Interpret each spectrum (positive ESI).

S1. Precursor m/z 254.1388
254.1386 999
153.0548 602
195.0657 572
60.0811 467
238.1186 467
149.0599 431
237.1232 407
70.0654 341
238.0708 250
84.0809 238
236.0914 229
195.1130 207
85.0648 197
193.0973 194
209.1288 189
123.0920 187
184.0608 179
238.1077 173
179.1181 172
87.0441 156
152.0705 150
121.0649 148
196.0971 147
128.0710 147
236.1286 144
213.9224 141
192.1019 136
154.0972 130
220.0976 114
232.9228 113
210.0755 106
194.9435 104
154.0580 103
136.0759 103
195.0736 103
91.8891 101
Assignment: Ion formula probably C13H20NO4+. Confidence 0.61. Eluted at 29 s.
Peak assignments: m/z 254.1386 precursor; m/z 238.1077 C12H16NO4+ loss of CH4; m/z 236.1286 C13H18NO3+ loss of H2O; m/z 220.0976 C12H14NO3+ loss of CH6O; m/z 210.0755 C10H12NO4+ loss of C3H8; m/z 196.0971 C10H14NO3+ loss of C3H6O; m/z 195.0657 C10H11O4+ loss of C3H9N; m/z 192.1019 C11H14NO2+ loss of C2H6O2; m/z 184.0608 C8H10NO4+ loss of C5H10; m/z 153.0548 C8H9O3+; m/z 152.0705 C8H10NO2+; m/z 149.0599 C9H9O2+; m/z 136.0759 C8H10NO+; m/z 128.0710 C6H10NO2+; m/z 121.0649 C8H9O+; m/z 87.0441 C4H7O2+; m/z 85.0648 C5H9O+; m/z 84.0809 C5H10N+; m/z 70.0654 C4H8N+; m/z 60.0811 C3H10N+

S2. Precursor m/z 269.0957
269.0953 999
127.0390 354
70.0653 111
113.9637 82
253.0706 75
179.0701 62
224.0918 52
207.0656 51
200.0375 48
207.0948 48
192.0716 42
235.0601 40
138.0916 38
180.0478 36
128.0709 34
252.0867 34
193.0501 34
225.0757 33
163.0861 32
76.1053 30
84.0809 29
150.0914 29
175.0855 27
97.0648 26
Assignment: Ion formula probably C12H17N2O3S+. This ion alone may not settle the call. Confidence 0.51. Eluted at 36 s.
Peak assignments: m/z 269.0953 precursor; m/z 207.0948 C11H15N2S+ loss of CH2O3; m/z 200.0375 C8H10NO3S+ loss of C4H7N; m/z 192.0716 C10H12N2S+•; m/z 180.0478 C9H10NOS+ loss of C3H7NO2; m/z 179.0701 C10H11O3+ loss of C2H6N2S; m/z 163.0861 C9H11N2O+; m/z 150.0914 C9H12NO+; m/z 138.0916 C8H12NO+; m/z 128.0709 C6H10NO2+; m/z 127.0390 C6H7O3+; m/z 113.9637 C3NO2S+; m/z 97.0648 C6H9O+; m/z 84.0809 C5H10N+; m/z 70.0653 C4H8N+

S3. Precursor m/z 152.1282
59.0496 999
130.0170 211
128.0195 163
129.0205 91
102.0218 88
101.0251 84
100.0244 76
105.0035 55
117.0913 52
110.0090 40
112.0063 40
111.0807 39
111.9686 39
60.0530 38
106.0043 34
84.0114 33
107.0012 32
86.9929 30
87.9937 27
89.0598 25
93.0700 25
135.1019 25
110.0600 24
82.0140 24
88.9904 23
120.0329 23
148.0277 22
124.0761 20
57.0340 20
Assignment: C6H18NO3+; most likely C6H14O3 as [M+NH4]+. No structure assigned. Confidence 0.90. Eluted at 41 s.
Possible structures for C6H14O3 [M+NH4]+ (probability): 0.29 2-(2-Ethoxyethoxy)ethanol, CCOCCOCCO; 0.05 Diglyme, COCCOCCOC; 0.66 none of these
Peak assignments: m/z 117.0913 C6H13O2+ loss of H2O + NH3; m/z 59.0496 C3H7O+ loss of C3H11NO2

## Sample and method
Organism: Homo sapiens
Instrument: Q Exactive
Preparation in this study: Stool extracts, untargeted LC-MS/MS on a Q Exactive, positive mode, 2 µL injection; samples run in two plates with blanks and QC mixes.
Method: positive mode, Q Exactive
Clinical group: schizophrenia
Material: stool
Project: Schizophrenia and aging study
